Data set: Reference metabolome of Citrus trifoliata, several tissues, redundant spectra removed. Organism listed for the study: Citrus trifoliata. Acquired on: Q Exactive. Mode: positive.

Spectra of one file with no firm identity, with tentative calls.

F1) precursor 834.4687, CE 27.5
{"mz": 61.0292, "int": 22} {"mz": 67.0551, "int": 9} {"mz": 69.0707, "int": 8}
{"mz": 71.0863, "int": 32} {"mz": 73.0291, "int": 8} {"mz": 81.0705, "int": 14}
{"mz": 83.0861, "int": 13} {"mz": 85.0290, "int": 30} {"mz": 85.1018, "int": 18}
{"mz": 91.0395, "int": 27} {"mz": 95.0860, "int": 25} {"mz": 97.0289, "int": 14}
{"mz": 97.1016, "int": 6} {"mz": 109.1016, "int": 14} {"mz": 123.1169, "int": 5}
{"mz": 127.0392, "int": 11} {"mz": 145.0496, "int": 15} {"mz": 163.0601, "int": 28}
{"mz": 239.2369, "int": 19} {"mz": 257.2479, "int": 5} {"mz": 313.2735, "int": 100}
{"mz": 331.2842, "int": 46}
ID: C37H72NO19+; most likely C37H68O19 as [M+NH4]+. No structure assigned. Confidence 0.85.
Annotated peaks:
61.0292: C2H5O2+
67.0551: C5H7+
69.0707: C5H9+
71.0863: C5H11+
73.0291: C3H5O2+
81.0705: C6H9+
83.0861: C6H11+
85.0290: C4H5O2+
85.1018: C6H13+
91.0395: C3H7O3+
95.0860: C7H11+
97.0289: C5H5O2+
97.1016: C7H13+
109.1016: C8H13+
123.1169: C9H15+
127.0392: C6H7O3+
145.0496: C6H9O4+
163.0601: C6H11O5+
239.2369: C16H31O+
257.2479: C16H33O2+
313.2735: C19H37O3+
331.2842: C19H39O4+

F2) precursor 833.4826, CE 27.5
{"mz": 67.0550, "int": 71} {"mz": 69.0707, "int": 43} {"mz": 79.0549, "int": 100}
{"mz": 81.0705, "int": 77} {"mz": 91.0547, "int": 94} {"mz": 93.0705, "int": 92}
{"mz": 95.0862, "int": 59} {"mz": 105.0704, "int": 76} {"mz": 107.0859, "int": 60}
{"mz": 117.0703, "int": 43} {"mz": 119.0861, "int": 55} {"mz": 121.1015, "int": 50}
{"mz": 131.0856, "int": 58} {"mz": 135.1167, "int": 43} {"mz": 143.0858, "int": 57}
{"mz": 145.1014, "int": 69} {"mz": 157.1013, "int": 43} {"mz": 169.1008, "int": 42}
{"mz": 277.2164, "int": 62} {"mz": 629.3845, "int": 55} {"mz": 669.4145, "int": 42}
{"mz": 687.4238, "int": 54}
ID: Fragments with one fitting formula: 157.1013 C12H13+, 145.1014 C11H13+, 143.0858 C11H11+, 135.1167 C10H15+, 131.0856 C10H11+, 121.1015 C9H13+, 119.0861 C9H11+, 117.0703 C9H9+, 107.0859 C8H11+, 105.0704 C8H9+, 91.0547 C7H7+. Commonly read as 91.0547 (benzyl or tropylium), though other structures fit.

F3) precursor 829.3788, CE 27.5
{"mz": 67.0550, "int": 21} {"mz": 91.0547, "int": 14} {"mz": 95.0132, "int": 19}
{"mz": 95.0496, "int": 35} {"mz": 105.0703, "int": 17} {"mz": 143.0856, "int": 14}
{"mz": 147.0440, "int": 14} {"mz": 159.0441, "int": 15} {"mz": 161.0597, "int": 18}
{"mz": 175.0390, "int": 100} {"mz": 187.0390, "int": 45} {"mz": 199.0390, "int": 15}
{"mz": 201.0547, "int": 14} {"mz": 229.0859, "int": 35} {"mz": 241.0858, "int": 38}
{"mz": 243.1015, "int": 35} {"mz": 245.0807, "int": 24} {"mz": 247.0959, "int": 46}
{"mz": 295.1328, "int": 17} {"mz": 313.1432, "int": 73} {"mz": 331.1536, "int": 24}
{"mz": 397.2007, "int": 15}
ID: Fragments with one fitting formula: 143.0856 C11H11+, 105.0703 C8H9+, 95.0496 C6H7O+, 95.0132 C5H3O2+, 91.0547 C7H7+.

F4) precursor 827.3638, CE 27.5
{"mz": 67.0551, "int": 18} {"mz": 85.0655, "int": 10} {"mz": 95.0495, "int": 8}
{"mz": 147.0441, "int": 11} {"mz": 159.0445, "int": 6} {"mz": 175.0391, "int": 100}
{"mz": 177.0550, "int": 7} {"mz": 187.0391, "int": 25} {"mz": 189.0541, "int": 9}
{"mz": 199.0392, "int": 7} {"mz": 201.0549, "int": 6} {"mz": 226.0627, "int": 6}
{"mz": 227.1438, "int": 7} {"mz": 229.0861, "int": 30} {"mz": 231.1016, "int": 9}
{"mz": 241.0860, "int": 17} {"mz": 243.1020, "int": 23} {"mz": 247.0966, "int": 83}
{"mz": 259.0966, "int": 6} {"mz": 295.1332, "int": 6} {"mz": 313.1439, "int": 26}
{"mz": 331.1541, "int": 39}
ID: Fragments with one fitting formula: 95.0495 C6H7O+.

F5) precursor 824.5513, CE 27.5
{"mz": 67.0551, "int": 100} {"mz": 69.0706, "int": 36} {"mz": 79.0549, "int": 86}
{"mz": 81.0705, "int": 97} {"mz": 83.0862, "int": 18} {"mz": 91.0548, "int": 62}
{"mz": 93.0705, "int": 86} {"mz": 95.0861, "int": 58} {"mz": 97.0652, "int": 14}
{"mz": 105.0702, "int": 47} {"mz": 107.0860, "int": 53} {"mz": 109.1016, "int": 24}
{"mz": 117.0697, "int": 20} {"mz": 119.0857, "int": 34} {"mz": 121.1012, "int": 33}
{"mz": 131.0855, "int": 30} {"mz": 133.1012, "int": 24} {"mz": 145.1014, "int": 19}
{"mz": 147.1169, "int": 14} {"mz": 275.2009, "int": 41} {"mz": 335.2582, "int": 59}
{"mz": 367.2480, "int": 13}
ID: Fragments with one fitting formula: 147.1169 C11H15+, 145.1014 C11H13+, 133.1012 C10H13+, 131.0855 C10H11+, 121.1012 C9H13+, 119.0857 C9H11+, 117.0697 C9H9+, 109.1016 C8H13+, 107.0860 C8H11+, 105.0702 C8H9+, 97.0652 C6H9O+, 95.0861 C7H11+, 93.0705 C7H9+, 91.0548 C7H7+. Commonly read as 91.0548 (benzyl or tropylium), though other structures fit.

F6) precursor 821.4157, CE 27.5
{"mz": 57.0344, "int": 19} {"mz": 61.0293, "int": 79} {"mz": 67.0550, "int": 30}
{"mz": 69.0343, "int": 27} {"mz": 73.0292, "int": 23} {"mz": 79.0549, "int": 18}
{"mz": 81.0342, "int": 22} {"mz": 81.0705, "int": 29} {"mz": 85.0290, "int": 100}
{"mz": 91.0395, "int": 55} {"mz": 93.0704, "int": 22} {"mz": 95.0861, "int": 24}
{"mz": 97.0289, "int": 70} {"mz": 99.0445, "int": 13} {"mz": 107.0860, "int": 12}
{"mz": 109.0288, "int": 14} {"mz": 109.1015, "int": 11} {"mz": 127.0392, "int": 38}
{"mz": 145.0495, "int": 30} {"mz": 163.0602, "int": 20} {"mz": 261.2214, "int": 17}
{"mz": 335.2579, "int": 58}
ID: Ion formula probably C39H65O18+. Confidence 0.56.
Annotated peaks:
57.0344: C3H5O+
61.0293: C2H5O2+
67.0550: C5H7+
69.0343: C4H5O+
73.0292: C3H5O2+
79.0549: C6H7+
81.0342: C5H5O+
81.0705: C6H9+
85.0290: C4H5O2+
91.0395: C3H7O3+
93.0704: C7H9+
95.0861: C7H11+
97.0289: C5H5O2+
99.0445: C5H7O2+
107.0860: C8H11+
109.0288: C6H5O2+
109.1015: C8H13+
127.0392: C6H7O3+
145.0495: C6H9O4+
163.0602: C6H11O5+
261.2214: C18H29O+
335.2579: C21H35O3+

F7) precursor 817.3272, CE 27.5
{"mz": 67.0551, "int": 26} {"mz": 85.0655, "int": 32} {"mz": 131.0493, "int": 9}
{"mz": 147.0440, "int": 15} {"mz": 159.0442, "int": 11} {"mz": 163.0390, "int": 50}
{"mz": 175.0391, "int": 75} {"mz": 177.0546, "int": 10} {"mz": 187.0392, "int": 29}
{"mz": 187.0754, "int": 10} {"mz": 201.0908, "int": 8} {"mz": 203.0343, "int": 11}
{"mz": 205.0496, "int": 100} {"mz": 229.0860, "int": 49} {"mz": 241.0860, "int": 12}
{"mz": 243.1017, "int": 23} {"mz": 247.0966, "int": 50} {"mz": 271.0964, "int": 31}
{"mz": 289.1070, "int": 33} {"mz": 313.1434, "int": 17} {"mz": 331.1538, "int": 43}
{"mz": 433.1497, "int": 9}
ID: Unassigned.

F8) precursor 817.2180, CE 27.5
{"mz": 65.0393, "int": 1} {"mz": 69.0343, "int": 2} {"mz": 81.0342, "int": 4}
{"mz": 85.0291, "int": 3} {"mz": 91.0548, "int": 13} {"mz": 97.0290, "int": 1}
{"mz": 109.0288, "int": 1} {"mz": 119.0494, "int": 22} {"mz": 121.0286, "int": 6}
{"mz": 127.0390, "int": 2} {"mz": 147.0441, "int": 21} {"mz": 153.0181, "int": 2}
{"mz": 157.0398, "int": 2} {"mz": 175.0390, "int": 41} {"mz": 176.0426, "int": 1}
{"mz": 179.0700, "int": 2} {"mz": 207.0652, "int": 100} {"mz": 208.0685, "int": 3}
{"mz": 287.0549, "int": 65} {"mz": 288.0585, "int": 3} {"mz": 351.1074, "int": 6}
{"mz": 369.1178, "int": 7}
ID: Tentatively COc1cc(C=CC(=O)OCC2OC(Oc3cc(O)c4c(=O)c(OC5OC(CO)C(O)C(O)C5O)c(-c5ccc(O)cc5)oc4c3)C(O)C(O)C2O)cc(OC)c1O or a related isomer (C38H40O20, [M+H]+). Confidence 0.52.
Annotated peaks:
81.0342: C5H5O+
91.0548: C7H7+
119.0494: C8H7O+
121.0286: C7H5O2+
147.0441: C9H7O2+
175.0390: C10H7O3+
207.0652: C11H11O4+
287.0549: C15H11O6+
351.1074: C17H19O8+
369.1178: C17H21O9+
Possible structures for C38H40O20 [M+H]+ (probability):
24% COc1cc(C=CC(=O)OCC2OC(Oc3cc(O)c4c(=O)c(OC5OC(CO)C(O)C(O)C5O)c(-c5ccc(O)cc5)oc4c3)C(O)C(O)C2O)cc(OC)c1O
13% COc1cc(C=CC(=O)OCC2OC(Oc3ccc(-c4oc5cc(O)cc(O)c5c(=O)c4OC4OC(CO)C(O)C(O)C4O)cc3)C(O)C(O)C2O)cc(OC)c1O
10% COc1cc(C=CC(=O)OC2C(COC3OC(CO)C(O)C(O)C3O)OC(Oc3cc4c(O)cc(=O)cc-4oc3-c3ccc(O)c(O)c3)C(O)C2O)cc(OC)c1O
9% COc1cc(C=CC(=O)OCC2OC(Oc3c(-c4ccc(O)cc4)oc4cc(OC5OC(CO)C(O)C(O)C5O)cc(O)c4c3=O)C(O)C(O)C2O)cc(OC)c1O
5% COc1cc(C=CC(=O)OC2C(Oc3c(-c4ccc(OC5OC(CO)C(O)C(O)C5O)cc4)oc4cc(O)cc(O)c4c3=O)OC(CO)C(O)C2O)cc(OC)c1O
39% other

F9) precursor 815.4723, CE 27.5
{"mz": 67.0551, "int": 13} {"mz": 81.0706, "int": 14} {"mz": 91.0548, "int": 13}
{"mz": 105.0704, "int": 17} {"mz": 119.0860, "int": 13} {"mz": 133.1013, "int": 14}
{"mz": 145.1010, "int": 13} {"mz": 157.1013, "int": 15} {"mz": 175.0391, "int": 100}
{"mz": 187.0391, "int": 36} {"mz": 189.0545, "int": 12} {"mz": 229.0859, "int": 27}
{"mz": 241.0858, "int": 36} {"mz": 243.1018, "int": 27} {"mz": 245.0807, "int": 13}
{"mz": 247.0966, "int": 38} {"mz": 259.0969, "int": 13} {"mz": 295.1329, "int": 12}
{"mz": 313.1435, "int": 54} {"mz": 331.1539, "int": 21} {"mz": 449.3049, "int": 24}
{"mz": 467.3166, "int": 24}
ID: Fragments with one fitting formula: 157.1013 C12H13+, 145.1010 C11H13+, 133.1013 C10H13+, 119.0860 C9H11+, 105.0704 C8H9+.

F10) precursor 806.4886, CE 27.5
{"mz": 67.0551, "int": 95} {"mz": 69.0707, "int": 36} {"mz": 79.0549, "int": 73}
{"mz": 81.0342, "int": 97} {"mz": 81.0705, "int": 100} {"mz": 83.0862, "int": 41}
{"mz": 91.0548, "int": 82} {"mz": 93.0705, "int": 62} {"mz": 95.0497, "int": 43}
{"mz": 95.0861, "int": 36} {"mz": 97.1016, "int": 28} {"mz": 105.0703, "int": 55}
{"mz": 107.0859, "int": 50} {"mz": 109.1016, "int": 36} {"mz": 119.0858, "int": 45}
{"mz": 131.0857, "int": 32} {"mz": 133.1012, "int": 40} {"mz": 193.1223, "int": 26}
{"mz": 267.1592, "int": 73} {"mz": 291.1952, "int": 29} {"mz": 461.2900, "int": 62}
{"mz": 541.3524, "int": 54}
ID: Fragments with one fitting formula: 133.1012 C10H13+, 131.0857 C10H11+, 119.0858 C9H11+, 109.1016 C8H13+, 107.0859 C8H11+, 105.0703 C8H9+, 97.1016 C7H13+, 95.0861 C7H11+, 95.0497 C6H7O+, 93.0705 C7H9+, 91.0548 C7H7+. Commonly read as 91.0548 (benzyl or tropylium), though other structures fit.

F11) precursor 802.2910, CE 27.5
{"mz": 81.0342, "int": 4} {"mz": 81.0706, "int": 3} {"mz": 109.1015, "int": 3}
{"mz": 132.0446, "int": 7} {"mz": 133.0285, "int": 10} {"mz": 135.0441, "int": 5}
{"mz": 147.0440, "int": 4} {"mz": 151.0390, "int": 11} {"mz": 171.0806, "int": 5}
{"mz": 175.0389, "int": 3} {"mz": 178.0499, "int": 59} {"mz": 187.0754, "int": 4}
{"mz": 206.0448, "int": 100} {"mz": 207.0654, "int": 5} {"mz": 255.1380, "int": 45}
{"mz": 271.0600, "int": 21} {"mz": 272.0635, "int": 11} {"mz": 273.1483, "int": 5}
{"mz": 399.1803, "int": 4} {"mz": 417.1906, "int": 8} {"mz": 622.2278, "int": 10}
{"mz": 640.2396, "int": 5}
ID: Ion formula probably C39H48NO17+. Confidence 0.51.
Annotated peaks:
132.0446: C8H6NO+
133.0285: C8H5O2+
135.0441: C8H7O2+
151.0390: C8H7O3+
171.0806: C12H11O+
178.0499: C9H8NO3+
206.0448: C10H8NO4+
207.0654: C11H11O4+
255.1380: C17H19O2+
271.0600: C15H11O5+
273.1483: C17H21O3+
417.1906: C23H29O7+
622.2278: C33H36NO11+
640.2396: C33H38NO12+

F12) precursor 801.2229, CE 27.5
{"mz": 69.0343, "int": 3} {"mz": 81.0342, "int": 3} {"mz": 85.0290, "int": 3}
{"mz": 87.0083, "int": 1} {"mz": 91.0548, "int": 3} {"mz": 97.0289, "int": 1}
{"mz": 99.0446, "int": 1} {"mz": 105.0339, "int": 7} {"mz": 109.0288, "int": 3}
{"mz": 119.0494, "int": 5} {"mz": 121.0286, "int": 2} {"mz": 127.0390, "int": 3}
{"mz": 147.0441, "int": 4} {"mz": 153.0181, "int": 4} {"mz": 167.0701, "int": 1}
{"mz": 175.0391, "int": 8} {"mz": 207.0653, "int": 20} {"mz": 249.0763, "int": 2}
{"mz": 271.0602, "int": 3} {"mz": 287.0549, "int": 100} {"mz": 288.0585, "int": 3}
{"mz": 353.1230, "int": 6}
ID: Ion formula probably C38H41O19+. Class: Flavonoids. Confidence 0.83.
Annotated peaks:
105.0339: C7H5O+
119.0494: C8H7O+
147.0441: C9H7O2+
153.0181: C7H5O4+
175.0391: C10H7O3+
207.0653: C11H11O4+
287.0549: C15H11O6+
353.1230: C17H21O8+

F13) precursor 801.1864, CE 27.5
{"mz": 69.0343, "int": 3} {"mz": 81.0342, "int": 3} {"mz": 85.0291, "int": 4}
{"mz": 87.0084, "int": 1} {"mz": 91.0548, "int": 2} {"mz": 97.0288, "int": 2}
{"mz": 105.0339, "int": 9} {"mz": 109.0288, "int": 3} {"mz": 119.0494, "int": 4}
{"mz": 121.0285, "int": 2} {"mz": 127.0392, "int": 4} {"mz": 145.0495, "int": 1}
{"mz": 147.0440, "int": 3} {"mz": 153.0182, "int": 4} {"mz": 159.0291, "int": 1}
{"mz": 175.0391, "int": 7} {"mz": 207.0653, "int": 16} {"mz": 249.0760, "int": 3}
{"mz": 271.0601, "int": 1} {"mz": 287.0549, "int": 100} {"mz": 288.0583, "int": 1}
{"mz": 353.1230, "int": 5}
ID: Ion formula probably C37H37O20+. Class: Flavonoids. Confidence 0.82.
Annotated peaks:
105.0339: C7H5O+
153.0182: C7H5O4+
175.0391: C10H7O3+
207.0653: C11H11O4+
287.0549: C15H11O6+
353.1230: C17H21O8+

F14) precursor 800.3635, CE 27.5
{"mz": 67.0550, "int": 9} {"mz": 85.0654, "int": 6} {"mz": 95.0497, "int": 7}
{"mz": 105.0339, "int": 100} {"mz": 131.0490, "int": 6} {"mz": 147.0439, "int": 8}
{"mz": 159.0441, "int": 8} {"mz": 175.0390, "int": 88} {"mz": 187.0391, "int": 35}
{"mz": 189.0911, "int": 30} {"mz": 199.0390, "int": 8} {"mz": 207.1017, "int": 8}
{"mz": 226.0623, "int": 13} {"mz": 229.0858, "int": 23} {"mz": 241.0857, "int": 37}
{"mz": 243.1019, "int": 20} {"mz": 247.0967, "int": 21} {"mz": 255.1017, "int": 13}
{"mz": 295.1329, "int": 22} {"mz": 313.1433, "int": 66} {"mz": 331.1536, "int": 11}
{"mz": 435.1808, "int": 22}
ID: C45H54NO12+; most likely C45H50O12 as [M+NH4]+. No structure assigned. Confidence 0.78.
Annotated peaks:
67.0550: C5H7+
85.0654: C5H9O+
95.0497: C6H7O+
105.0339: C7H5O+
131.0490: C9H7O+
147.0439: C9H7O2+
159.0441: C10H7O2+
175.0390: C10H7O3+
187.0391: C11H7O3+
189.0911: C12H13O2+
199.0390: C12H7O3+
207.1017: C12H15O3+
226.0623: C14H10O3+•
229.0858: C14H13O3+
241.0857: C15H13O3+
243.1019: C15H15O3+
247.0967: C14H15O4+
255.1017: C16H15O3+
295.1329: C19H19O3+
313.1433: C19H21O4+
331.1536: C19H23O5+
435.1808: C26H27O6+

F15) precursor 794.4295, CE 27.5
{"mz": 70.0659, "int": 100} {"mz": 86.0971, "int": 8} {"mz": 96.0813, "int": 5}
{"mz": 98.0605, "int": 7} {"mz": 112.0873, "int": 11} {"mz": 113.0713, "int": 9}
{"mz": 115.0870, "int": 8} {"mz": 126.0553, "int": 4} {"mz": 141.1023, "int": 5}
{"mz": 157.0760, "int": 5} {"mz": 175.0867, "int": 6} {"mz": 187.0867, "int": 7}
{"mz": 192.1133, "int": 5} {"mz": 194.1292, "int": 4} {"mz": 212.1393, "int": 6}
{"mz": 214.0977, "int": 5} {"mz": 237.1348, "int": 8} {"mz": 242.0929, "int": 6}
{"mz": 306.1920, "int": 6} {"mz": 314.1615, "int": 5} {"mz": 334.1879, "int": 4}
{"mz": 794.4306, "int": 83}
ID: Fragments with one fitting formula: 157.0760 C10H9N2+, 141.1023 C7H13N2O+, 115.0870 C5H11N2O+, 113.0713 C5H9N2O+, 112.0873 C5H10N3+, 98.0605 C5H8NO+.

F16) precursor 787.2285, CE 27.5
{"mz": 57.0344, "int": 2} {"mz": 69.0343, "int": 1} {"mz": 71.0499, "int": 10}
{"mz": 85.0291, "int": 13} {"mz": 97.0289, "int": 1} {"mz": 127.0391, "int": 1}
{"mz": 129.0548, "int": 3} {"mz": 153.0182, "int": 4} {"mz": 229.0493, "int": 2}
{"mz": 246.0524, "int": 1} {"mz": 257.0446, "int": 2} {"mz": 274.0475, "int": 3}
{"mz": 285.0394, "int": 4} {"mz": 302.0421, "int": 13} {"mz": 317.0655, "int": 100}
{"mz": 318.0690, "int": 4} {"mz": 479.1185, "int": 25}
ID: Tentatively COc1cc(-c2oc3cc(OC4OC(COC5OC(C)C(O)C(O)C5O)C(O)C(O)C4O)cc(O)c3c(=O)c2OC2OC(CO)C(O)C(O)C2O)ccc1O or a related isomer (C34H42O21, [M+H]+). Class: Flavonoids. Confidence 0.53.
Annotated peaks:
71.0499: C4H7O+
85.0291: C4H5O2+
302.0421: C15H10O7+•
317.0655: C16H13O7+
479.1185: C22H23O12+
Possible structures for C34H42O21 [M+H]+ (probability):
12% COc1cc(-c2oc3cc(OC4OC(CO)C(O)C(O)C4O)cc(O)c3c(=O)c2OC2OC(COC3OC(C)C(O)C(O)C3O)C(O)C(O)C2O)ccc1O
6% COc1cc(-c2oc3cc(OC4OC(CO)C(O)C(O)C4O)cc(O)c3c(=O)c2OC2OC(CO)C(O)C(O)C2OC2OC(C)C(O)C(O)C2O)ccc1O
5% COc1cc(-c2oc3cc(OC4OC(COC5OC(C)C(O)C(O)C5O)C(O)C(O)C4O)cc(O)c3c(=O)c2OC2OC(CO)C(O)C(O)C2O)ccc1O
5% COc1ccc(-c2oc3cc(OC4OC(CO)C(O)C(O)C4O)cc(O)c3c(=O)c2OC2OC(COC3OC(C)C(O)C(O)C3O)C(O)C(O)C2O)cc1O
72% other

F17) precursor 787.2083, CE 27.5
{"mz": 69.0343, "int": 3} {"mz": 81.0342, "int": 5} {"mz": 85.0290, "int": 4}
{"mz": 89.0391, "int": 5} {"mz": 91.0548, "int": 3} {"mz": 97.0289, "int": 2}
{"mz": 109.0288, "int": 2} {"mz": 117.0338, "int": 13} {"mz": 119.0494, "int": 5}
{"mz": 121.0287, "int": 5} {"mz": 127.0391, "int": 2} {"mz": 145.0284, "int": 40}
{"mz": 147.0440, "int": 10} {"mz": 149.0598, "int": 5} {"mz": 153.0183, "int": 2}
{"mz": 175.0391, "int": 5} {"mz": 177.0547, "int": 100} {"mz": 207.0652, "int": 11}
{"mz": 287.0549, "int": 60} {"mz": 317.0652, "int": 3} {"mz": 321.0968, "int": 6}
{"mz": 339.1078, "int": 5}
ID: Tentatively COc1cc(C=CC(=O)OCC2OC(Oc3c(-c4ccc(O)cc4)oc4cc(OC5OC(CO)C(O)C(O)C5O)cc(O)c4c3=O)C(O)C(O)C2O)ccc1O or a related isomer (C37H38O19, [M+H]+). Confidence 0.52.
Annotated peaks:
81.0342: C5H5O+
85.0290: C4H5O2+
89.0391: C7H5+
117.0338: C8H5O+
119.0494: C8H7O+
121.0287: C7H5O2+
145.0284: C9H5O2+
147.0440: C9H7O2+
149.0598: C9H9O2+
175.0391: C10H7O3+
177.0547: C10H9O3+
207.0652: C11H11O4+
287.0549: C15H11O6+
321.0968: C16H17O7+
339.1078: C16H19O8+
Possible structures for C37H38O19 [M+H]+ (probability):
9% COc1cc(C=CC(=O)OCC2OC(OC3C(Oc4c(-c5ccc(O)cc5)oc5cc(O)cc(O)c5c4=O)OC(CO)C(O)C3O)C(O)C(O)C2O)ccc1O
5% COc1cc(C=CC(=O)OCC2OC(Oc3c(-c4ccc(O)cc4)oc4cc(OC5OC(CO)C(O)C(O)C5O)cc(O)c4c3=O)C(O)C(O)C2O)ccc1O
5% COc1cc(C=CC(=O)OC2C(Oc3cc(O)c4c(=O)c(OC5OC(CO)C(O)C(O)C5O)c(-c5ccc(O)cc5)oc4c3)OC(CO)C(O)C2O)ccc1O
4% Allivictoside F, COc1cc(C=CC(=O)OC2C(Oc3c(-c4ccc(O)cc4)oc4cc(OC5OC(CO)C(O)C(O)C5O)cc(O)c4c3=O)OC(CO)C(O)C2O)ccc1O
77% other

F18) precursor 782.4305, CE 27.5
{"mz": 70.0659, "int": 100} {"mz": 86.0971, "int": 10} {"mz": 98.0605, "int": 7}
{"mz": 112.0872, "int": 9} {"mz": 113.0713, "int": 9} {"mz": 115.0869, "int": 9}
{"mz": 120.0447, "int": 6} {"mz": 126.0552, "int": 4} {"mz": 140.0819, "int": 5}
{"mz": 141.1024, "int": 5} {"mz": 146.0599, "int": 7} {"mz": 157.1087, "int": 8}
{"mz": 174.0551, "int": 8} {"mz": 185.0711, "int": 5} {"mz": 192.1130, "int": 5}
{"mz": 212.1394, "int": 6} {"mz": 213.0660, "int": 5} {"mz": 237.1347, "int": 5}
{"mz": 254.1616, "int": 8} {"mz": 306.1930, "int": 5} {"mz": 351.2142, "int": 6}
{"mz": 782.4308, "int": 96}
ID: Fragments with one fitting formula: 157.1087 C6H13N4O+, 146.0599 C9H8NO+, 115.0869 C5H11N2O+, 113.0713 C5H9N2O+, 112.0872 C5H10N3+, 98.0605 C5H8NO+.

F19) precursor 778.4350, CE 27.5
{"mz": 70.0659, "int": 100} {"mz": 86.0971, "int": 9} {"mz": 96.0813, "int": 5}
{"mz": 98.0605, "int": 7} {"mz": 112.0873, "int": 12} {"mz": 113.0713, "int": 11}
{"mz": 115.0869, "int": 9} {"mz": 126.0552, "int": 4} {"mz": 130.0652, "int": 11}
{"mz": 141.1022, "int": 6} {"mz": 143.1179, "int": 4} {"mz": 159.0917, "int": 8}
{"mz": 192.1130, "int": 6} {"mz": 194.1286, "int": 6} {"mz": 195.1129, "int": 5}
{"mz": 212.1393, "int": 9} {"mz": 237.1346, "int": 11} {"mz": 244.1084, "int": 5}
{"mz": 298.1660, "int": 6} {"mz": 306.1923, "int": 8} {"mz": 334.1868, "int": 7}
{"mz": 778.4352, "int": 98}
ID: Fragments with one fitting formula: 159.0917 C10H11N2+, 141.1022 C7H13N2O+, 130.0652 C9H8N+, 115.0869 C5H11N2O+, 113.0713 C5H9N2O+, 112.0873 C5H10N3+, 98.0605 C5H8NO+.

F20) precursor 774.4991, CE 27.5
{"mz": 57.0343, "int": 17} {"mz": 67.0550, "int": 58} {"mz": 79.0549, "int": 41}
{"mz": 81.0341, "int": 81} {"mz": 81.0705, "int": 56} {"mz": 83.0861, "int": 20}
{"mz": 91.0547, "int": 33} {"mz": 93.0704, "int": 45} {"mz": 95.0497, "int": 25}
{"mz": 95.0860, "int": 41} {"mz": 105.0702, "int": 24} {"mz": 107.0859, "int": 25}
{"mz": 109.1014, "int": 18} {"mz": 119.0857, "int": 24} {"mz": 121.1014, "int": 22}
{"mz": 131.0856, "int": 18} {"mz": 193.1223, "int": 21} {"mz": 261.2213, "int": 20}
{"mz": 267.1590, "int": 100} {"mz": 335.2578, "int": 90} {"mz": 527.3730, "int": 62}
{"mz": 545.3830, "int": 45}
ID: Fragments with one fitting formula: 131.0856 C10H11+, 121.1014 C9H13+, 119.0857 C9H11+, 109.1014 C8H13+, 107.0859 C8H11+, 105.0702 C8H9+, 95.0860 C7H11+, 95.0497 C6H7O+, 93.0704 C7H9+, 91.0547 C7H7+, 83.0861 C6H11+. Commonly read as 91.0547 (benzyl or tropylium), though other structures fit.

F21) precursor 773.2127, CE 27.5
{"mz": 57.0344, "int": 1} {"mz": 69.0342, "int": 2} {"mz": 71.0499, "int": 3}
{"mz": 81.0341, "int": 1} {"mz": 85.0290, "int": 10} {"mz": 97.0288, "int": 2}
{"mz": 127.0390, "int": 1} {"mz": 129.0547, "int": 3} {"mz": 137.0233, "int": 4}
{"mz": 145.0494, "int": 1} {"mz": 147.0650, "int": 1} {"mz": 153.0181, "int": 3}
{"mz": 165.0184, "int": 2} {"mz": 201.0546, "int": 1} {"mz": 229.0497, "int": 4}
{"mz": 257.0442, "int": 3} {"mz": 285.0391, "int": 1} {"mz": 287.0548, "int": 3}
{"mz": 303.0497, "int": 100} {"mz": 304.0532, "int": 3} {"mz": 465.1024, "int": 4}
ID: C33H41O21+; most likely C33H40O21 as [M+H]+. No structure assigned. Class: Flavonoids. Confidence 0.97.
Annotated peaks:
85.0290: C4H5O2+
137.0233: C7H5O3+
229.0497: C13H9O4+
303.0497: C15H11O7+
Possible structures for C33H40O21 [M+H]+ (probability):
8% CC1OC(OC2C(Oc3c(-c4ccc(O)c(O)c4)oc4cc(OC5OC(CO)C(O)C(O)C5O)cc(O)c4c3=O)OC(CO)C(O)C2O)C(O)C(O)C1O
4% CC1OC(OCC2OC(Oc3c(-c4ccc(O)cc4)oc4cc(O)c(OC5OC(CO)C(O)C(O)C5O)c(O)c4c3=O)C(O)C(O)C2O)C(O)C(O)C1O
3% CC1OC(OCC2OC(Oc3cc(O)c4c(=O)c(OC5OC(CO)C(O)C(O)C5O)c(-c5ccc(O)c(O)c5)oc4c3)C(O)C(O)C2O)C(O)C(O)C1O
85% other

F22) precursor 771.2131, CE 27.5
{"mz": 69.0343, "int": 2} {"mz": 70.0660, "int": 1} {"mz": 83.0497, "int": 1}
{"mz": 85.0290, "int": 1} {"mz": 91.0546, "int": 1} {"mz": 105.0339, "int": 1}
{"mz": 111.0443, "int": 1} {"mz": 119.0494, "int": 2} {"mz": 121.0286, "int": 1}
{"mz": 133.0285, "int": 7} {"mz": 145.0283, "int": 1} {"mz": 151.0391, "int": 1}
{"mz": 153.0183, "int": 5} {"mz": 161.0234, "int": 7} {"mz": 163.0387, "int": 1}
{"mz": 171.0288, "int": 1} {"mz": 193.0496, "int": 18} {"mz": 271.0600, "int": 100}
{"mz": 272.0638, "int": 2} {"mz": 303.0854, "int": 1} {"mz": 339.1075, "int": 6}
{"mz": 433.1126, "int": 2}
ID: Ion formula probably C37H39O18+. Confidence 0.80.
Annotated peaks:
133.0285: C8H5O2+
153.0183: C7H5O4+
161.0234: C9H5O3+
193.0496: C10H9O4+
271.0600: C15H11O5+
339.1075: C16H19O8+
